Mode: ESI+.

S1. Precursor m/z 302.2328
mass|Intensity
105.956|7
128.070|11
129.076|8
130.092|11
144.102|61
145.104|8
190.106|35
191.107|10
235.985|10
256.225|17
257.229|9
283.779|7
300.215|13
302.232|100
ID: Ion C16H32NO4+, likely [M+H]+ of C16H31NO4; structure open. RT = 170 s.
Peak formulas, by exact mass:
128.070: C6H10NO2+
144.102: C7H14NO2+
190.106: C8H16NO4+
256.225: C15H30NO2+ (loss of CH2O2)
302.232: precursor

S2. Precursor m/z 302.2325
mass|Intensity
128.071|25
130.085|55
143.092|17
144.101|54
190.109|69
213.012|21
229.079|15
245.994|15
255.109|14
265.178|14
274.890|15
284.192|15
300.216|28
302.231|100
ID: Tentative composition C16H32NO4+. RT = 171 s

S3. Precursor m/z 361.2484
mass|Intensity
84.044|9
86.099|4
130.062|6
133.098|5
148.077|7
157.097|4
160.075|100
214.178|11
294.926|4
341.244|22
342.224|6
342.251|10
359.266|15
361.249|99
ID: Ion C21H33N2O3+, likely [M+H]+ of C21H32N2O3; structure open. RT = 172 s.
Peak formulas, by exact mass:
84.044: C4H6NO+
157.097: C7H13N2O2+
160.075: C10H10NO+
214.178: C12H24NO2+
361.249: precursor

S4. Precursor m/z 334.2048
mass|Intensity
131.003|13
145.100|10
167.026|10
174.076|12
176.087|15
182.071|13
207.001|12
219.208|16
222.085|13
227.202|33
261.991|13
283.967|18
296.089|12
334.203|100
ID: The ion is C16H32NO4S+. A better scan would help confirm this. RT = 173 s

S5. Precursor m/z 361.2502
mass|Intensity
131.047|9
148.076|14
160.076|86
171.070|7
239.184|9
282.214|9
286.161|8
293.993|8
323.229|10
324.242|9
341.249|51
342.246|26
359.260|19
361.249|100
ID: Ion C21H33N2O3+, likely [M+H]+ of C21H32N2O3; structure open. A better scan would help confirm this. RT = 174 s.
Ranked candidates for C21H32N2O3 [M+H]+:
CCCCCCCCOC(=O)CCNCCc1c[nH]c2ccc(O)cc12 (in silico): 0.08
CCCCC(CC)COC(=O)CCNCCc1c[nH]c2ccc(O)cc12 (in silico): 0.07
not listed: 0.85
Peak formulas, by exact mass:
148.076: C9H10NO+
160.076: C10H10NO+
323.229: C18H31N2O3+ (loss of C3H2)
361.249: precursor

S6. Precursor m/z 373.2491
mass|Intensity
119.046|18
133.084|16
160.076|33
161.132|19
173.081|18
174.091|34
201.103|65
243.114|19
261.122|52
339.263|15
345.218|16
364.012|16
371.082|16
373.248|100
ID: Tentative composition C22H33N2O3+. A better scan would help confirm this. RT = 176 s

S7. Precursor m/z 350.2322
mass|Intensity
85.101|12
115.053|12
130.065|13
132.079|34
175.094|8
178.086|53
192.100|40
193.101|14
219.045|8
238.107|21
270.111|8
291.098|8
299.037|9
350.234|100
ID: Ranked ion formulas (unconfirmed): C20H32NO4+ (score 0.89, explains 56%). The first would be C20H31NO4 as [M+H]+. Assuming C20H32NO4+: main product ions: 238.107 C12H16NO4+, 192.100 C11H14NO2+, 178.086 C10H12NO2+, 132.079 C9H10N+, 130.065 C9H8N+, 115.053 C9H7+, 85.101 C6H13+. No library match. RT = 181 s

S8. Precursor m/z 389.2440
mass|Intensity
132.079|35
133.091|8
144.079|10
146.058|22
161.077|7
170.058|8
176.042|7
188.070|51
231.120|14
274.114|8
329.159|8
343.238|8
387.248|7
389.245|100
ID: Ion C22H33N2O4+, likely [M+H]+ of C22H32N2O4; structure open. RT = 183 s.
Ranked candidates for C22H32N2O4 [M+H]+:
O=C(CCCCCCCCCCO)NC(Cc1c[nH]c2ccccc12)C(=O)O: 0.38
CC(O)CCCCCCCCC(=O)NC(Cc1c[nH]c2ccccc12)C(=O)O (in silico): 0.06
not listed: 0.56
Peak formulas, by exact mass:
132.079: C9H10N+
144.079: C10H10N+
146.058: C9H8NO+
170.058: C11H8NO+
188.070: C11H10NO2+
329.159: C19H23NO4+•
343.238: C21H31N2O2+ (loss of CH2O2)
389.245: precursor

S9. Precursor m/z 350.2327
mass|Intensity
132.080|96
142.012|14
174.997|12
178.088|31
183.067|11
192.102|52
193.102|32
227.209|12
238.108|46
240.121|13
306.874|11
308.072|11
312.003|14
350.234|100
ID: Ion C20H32NO4+, likely [M+H]+ of C20H31NO4; structure open. RT = 184 s.
Ranked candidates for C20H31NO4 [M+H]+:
CC(C)(C)OC(=O)CCNC(Cc1ccccc1)C(=O)OC(C)(C)C: 0.21
not listed: 0.79
Peak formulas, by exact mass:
132.080: C9H10N+
142.012: C5H4NO4+
183.067: C12H9NO+•
192.102: C11H14NO2+
238.108: C12H16NO4+
240.121: C12H18NO4+
350.234: precursor

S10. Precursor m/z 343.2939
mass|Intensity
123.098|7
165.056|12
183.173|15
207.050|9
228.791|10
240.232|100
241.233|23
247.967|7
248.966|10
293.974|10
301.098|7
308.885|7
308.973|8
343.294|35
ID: Tentative composition C19H39N2O3+. RT = 184 s.
Peak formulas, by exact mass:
183.173: C12H23O+
240.232: C15H30NO+
343.294: precursor

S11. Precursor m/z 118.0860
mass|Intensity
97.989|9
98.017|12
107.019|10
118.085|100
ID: The ion is C5H12NO2+. RT = 185 s

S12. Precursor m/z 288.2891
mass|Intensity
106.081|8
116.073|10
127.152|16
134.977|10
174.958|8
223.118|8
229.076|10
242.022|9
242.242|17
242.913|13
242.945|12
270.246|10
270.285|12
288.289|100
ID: Tentative composition C17H38NO2+. RT = 189 s

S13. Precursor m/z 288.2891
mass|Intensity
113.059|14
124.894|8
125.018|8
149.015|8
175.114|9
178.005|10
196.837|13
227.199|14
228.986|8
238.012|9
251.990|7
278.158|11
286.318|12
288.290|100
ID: Tentative composition C17H38NO2+. RT = 191 s

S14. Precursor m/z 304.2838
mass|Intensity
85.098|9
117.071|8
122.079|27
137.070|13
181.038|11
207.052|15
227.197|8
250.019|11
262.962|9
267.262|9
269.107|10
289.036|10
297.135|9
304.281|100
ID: Tentative composition C17H38NO3+. A better scan would help confirm this. RT = 197 s

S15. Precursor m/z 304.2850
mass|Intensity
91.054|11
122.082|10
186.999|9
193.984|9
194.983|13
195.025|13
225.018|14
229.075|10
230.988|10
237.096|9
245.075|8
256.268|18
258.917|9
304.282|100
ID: Tentative composition C17H38NO3+. A better scan would help confirm this. RT = 199 s

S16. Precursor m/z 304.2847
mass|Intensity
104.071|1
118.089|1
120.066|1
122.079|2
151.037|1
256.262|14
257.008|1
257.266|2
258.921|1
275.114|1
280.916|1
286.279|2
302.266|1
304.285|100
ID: Tentative composition C17H38NO3+. A better scan would help confirm this. RT = 200 s.
Peak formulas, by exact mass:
104.071: C4H10NO2+
120.066: C4H10NO3+
122.079: C4H12NO3+
256.262: C16H34NO+ (loss of CH4O2)
304.285: precursor

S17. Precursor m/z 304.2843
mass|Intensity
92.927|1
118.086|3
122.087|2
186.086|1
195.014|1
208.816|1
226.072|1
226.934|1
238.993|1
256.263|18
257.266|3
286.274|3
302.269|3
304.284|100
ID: Tentative composition C17H38NO3+. A better scan would help confirm this. RT = 202 s.
Peak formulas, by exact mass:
118.086: C5H12NO2+
256.263: C16H34NO+ (loss of CH4O2)
286.274: C17H36NO2+ (loss of H2O)
304.284: precursor

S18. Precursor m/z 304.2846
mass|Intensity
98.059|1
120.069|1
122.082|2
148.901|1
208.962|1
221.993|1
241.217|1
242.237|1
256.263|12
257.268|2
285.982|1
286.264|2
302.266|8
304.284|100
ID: Tentative composition C17H38NO3+. RT = 203 s

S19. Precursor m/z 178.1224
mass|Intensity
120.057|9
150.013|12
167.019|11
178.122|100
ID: The ion is C11H16NO+. RT = 203 s

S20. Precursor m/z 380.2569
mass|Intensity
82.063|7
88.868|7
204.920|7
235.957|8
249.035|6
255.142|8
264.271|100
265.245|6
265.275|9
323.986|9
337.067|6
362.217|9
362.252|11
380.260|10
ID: The ion is C18H39NO5P+. Some main peaks are unassigned, so the spectrum may be mixed. RT = 218 s

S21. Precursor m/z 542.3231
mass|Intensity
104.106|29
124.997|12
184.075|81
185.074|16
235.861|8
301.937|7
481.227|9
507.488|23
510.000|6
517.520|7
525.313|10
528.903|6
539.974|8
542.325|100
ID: A weak lead: LPC 20:5, C28H48NO7P, [M+H]+. RT = 228 s.
Peak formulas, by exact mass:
104.106: C5H14NO+
184.075: C12H10NO+
542.325: precursor

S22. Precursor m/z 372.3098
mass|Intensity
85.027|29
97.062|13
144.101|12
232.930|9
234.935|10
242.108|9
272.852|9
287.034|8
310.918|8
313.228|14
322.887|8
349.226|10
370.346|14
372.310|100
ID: Tentative composition C21H42NO4+. RT = 238 s

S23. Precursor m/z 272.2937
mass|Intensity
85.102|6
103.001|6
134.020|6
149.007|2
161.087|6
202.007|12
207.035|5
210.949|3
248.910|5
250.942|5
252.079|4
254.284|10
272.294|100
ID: Tentative composition C17H38NO+. RT = 240 s

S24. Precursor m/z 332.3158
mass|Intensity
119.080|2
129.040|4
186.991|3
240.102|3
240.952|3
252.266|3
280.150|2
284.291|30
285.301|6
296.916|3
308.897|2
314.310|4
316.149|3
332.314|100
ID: Tentative composition C19H42NO3+. RT = 241 s

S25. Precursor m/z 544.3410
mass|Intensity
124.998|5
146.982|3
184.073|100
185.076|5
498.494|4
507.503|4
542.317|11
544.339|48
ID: A weak lead: LPC 20:4, C28H50NO7P, [M+H]+. A better scan would help confirm this. RT = 242 s.
Peak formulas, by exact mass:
184.073: C5H15NO4P+
544.339: precursor

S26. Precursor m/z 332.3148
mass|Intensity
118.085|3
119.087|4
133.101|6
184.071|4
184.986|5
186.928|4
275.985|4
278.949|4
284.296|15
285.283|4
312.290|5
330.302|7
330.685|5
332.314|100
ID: Tentative composition C19H42NO3+. RT = 243 s

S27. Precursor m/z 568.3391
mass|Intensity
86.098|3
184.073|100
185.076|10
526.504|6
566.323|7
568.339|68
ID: A weak lead: LPC 22:6, C30H50NO7P, [M+H]+. A better scan would help confirm this. RT = 244 s.
Peak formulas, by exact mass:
184.073: C5H15NO4P+
568.339: precursor

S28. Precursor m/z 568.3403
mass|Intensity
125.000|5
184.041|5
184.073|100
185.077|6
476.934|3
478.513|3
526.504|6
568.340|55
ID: Likely the lipid LPC 22:6 (C30H50NO7P, [M+H]+). RT = 245 s.
Peak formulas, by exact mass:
125.000: C2H6O4P+
184.073: C5H15NO4P+
568.340: precursor

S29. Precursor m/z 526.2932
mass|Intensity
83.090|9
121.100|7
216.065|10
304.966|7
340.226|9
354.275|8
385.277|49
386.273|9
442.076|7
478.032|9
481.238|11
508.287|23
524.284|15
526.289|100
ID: Tentative composition C27H45NO7P+. RT = 245 s

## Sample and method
Species: Mus musculus
Acquired on: maXis
Health: autism spectrum disorder model
Data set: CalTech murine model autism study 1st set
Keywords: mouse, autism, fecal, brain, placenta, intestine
